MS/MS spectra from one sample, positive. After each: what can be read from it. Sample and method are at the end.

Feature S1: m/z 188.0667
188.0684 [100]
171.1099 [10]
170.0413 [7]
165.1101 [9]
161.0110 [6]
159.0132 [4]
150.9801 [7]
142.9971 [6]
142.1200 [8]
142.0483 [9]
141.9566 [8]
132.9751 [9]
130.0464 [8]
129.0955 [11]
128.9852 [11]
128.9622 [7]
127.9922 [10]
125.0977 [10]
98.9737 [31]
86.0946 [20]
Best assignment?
No annotation. tR 35 s.

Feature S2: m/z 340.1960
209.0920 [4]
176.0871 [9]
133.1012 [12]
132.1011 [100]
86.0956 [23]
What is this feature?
By mass alone: 133.1012 C10H13+, 86.0956 C5H12N+. tR 35 s.

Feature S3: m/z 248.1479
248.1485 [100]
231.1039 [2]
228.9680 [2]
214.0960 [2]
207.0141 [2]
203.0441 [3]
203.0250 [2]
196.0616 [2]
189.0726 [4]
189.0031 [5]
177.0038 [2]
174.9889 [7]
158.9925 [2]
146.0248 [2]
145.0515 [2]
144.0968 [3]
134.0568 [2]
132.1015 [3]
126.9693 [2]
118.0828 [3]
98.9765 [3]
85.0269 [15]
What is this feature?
Probably CAR 4:0;O, C11H21NO5, as [M+H]+. tR 35 s.

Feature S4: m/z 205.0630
205.0630 [100] "C7H13N2O3S+ (precursor)"
188.0376 [7] "C7H10NO3S+ loss of NH3"
187.0539 [1] "C7H11N2O2S+ loss of H2O"
177.0058 [1]
176.9840 [2]
162.0223 [3]
146.0503 [1]
145.0477 [4]
144.0124 [1]
116.0142 [2]
102.0534 [13] "C4H8NO2+"
102.0362 [25] "C4H8NS+"
98.9721 [2]
86.0333 [1]
85.0266 [9] "C4H5O2+"
85.0076 [3]
What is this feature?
Likely formula C7H12N2O3S ([M+H]+, ion C7H13N2O3S+). Class: Carboxylic acids and derivatives. tR 37 s.
Structure candidates for C7H12N2O3S [M+H]+, most likely first: 2-[(2-methyl-1,3-thiazolidine-4-carbonyl)amino]acetic acid, CC1NC(C(=O)NCC(=O)O)CS1 0.32; none of these 0.68

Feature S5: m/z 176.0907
176.0908 [100] "C7H14NO4+ (precursor)"
160.0740 [2]
159.0648 [5] "C7H11O4+ loss of NH3"
131.0893 [2]
131.0520 [3]
131.0325 [2] "C5H7O4+ loss of C2H7N"
130.0847 [29] "C6H12NO2+ loss of CH2O2"
130.0483 [39] "C5H8NO3+ loss of C2H6O"
84.0438 [23] "C4H6NO+ loss of C3H8O3"
Which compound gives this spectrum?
Likely Poly(gamma-ethyl L-glutamate), CCOC(=O)CCC(N)C(=O)O (C7H13NO4, [M+H]+). tR 39 s.
Structure candidates for C7H13NO4 [M+H]+, most likely first: Poly(gamma-ethyl L-glutamate), CCOC(=O)CCC(N)C(=O)O 0.75; none of these 0.25

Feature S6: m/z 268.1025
268.1032 [57] "C10H14N5O4+ (precursor)"
137.0439 [95] "C5H5N4O+"
136.0605 [100] "C5H6N5+ protonated adenine"
What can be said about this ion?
Likely Adenosine, Nc1ncnc2c1ncn2C1OC(CO)C(O)C1O (C10H13N5O4, [M+H]+). Class: Purine nucleosides. tR 41 s.
Structure candidates for C10H13N5O4 [M+H]+, most likely first: Adenosine, Nc1ncnc2c1ncn2C1OC(CO)C(O)C1O 0.80; none of these 0.20

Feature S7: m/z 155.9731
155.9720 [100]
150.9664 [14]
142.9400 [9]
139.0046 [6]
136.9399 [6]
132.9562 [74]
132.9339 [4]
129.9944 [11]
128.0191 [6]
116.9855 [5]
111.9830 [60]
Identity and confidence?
Reads as inorganic or metal-containing ion. tR 42 s.

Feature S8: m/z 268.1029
268.1028 [49] "C10H14N5O4+ (precursor)"
137.0444 [89] "C5H5N4O+"
136.0601 [100]
What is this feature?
Likely Adenosine, Nc1ncnc2c1ncn2C1OC(CO)C(O)C1O (C10H13N5O4, [M+H]+). Class: Purine nucleosides. tR 43 s.
Structure candidates for C10H13N5O4 [M+H]+, most likely first: Adenosine, Nc1ncnc2c1ncn2C1OC(CO)C(O)C1O 0.81; none of these 0.19

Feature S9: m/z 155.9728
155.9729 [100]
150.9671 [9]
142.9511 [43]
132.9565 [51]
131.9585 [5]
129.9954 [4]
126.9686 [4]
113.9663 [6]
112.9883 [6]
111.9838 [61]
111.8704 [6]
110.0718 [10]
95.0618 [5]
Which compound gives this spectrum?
Reads as inorganic or metal-containing ion. tR 43 s.

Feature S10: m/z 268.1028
268.1029 [59] "C10H14N5O4+ (precursor)"
137.0449 [97] "C5H5N4O+"
136.0604 [100] "C5H6N5+ protonated adenine"
119.0335 [4]
Identity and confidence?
Likely Adenosine, Nc1ncnc2c1ncn2C1OC(CO)C(O)C1O (C10H13N5O4, [M+H]+). tR 44 s.
Structure candidates for C10H13N5O4 [M+H]+, most likely first: Adenosine, Nc1ncnc2c1ncn2C1OC(CO)C(O)C1O 0.81; none of these 0.19

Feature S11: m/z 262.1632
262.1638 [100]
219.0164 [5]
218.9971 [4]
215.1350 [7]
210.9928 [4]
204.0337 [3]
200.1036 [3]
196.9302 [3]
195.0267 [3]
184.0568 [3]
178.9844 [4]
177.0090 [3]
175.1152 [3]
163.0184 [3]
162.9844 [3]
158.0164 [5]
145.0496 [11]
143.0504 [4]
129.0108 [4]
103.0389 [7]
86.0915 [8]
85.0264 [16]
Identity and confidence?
Ion formula probably C12H24NO5+. This scan alone may not settle the call. tR 45 s.

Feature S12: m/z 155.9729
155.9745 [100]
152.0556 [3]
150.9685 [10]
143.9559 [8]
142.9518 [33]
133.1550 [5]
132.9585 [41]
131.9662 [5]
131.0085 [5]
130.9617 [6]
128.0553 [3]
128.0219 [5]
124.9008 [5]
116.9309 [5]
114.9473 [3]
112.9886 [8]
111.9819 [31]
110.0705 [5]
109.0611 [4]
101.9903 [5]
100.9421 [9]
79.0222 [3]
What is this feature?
Reads as inorganic or metal-containing ion. tR 46 s.

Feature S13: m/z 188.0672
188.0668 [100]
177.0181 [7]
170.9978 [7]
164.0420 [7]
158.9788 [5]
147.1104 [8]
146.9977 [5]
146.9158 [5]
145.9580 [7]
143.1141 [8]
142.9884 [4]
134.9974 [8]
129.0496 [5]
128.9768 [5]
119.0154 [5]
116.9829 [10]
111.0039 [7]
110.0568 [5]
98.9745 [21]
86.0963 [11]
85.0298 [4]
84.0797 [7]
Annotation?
The ion is C9H11NNaO2+. Another ion of the same compound would help confirm this. tR 46 s.

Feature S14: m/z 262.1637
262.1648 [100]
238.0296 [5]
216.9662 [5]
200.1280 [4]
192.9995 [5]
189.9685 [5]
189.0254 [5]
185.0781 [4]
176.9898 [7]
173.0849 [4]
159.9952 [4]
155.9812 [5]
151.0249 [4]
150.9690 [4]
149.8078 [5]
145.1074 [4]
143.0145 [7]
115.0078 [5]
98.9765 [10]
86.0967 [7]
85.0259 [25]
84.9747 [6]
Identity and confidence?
Ion formula probably C12H24NO5+. This scan alone may not settle the call. tR 46 s.

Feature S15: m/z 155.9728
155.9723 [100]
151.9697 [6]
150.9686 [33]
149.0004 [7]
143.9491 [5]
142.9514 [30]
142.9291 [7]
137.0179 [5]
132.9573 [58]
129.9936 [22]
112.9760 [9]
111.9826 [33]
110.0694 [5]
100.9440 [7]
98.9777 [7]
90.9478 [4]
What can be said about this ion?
Reads as inorganic or metal-containing ion. tR 47 s.

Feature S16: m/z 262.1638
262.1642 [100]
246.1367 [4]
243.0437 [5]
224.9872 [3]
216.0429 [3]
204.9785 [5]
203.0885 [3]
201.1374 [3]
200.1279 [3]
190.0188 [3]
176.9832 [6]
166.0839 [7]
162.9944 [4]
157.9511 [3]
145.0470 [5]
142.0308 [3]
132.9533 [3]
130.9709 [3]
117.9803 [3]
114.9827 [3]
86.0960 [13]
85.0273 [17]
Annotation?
Ion formula probably C12H24NO5+. This scan alone may not settle the call. tR 48 s.

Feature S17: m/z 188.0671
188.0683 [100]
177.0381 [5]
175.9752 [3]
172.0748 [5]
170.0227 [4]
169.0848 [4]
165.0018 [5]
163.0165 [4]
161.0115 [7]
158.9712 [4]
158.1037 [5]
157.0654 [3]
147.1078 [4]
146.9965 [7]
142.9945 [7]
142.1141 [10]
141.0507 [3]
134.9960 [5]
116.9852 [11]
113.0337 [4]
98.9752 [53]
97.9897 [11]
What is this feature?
Ion formula probably C9H11NNaO2+. Another ion of the same compound would help confirm this. tR 49 s.

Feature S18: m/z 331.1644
291.0667 [5]
279.1012 [5]
271.9985 [4]
270.0837 [4]
269.9641 [5]
233.1113 [4]
229.0107 [5]
227.2316 [6]
167.0893 [11]
166.0845 [100] "C9H12NO2+"
159.0210 [4]
145.0578 [5]
138.0480 [7]
137.0468 [37]
125.0163 [4]
121.0822 [21]
120.0798 [86] "C8H10N+ phenylalanine immonium"
84.0802 [5] "C5H10N+"
Which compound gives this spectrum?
Likely Phenylalanine, NC(Cc1ccccc1)C(=O)O (C9H11NO2, [2M+H]+). Another ion of the same compound would help confirm this. tR 49 s.

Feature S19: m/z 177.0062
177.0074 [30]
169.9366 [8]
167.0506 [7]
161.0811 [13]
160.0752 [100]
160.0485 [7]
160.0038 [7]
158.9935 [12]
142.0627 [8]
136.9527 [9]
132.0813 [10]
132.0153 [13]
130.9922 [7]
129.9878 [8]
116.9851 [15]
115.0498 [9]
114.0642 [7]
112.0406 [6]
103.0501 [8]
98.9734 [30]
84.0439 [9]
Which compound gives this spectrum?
Neutral losses: C2H4O2 to 116.9851. By mass alone: 84.0439 C4H6NO+. tR 50 s.

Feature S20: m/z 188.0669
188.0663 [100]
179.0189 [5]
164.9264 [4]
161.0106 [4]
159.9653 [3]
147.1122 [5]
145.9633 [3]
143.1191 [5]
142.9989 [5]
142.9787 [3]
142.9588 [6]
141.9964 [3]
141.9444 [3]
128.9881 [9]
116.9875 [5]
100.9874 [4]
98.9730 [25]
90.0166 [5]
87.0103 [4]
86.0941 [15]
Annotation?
Ion formula probably C9H11NNaO2+. Another ion of the same compound would help confirm this. tR 51 s.

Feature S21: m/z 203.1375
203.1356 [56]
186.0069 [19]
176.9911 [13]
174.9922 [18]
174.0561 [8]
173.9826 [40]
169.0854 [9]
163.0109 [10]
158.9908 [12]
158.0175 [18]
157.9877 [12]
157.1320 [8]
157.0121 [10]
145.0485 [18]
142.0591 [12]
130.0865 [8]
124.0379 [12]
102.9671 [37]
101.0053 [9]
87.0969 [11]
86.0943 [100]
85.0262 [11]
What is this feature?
By mass alone: 130.0865 C6H12NO2+. tR 51 s.

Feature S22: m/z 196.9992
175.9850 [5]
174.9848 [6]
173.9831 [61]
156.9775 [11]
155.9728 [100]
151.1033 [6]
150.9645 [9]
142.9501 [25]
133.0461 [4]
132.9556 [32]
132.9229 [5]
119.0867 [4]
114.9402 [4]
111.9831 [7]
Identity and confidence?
Reads as inorganic or metal-containing ion. tR 51 s.

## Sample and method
Sample origin: Mus musculus
Mass spectrometer: maXis
Study: CalTech murine model autism study
Accession: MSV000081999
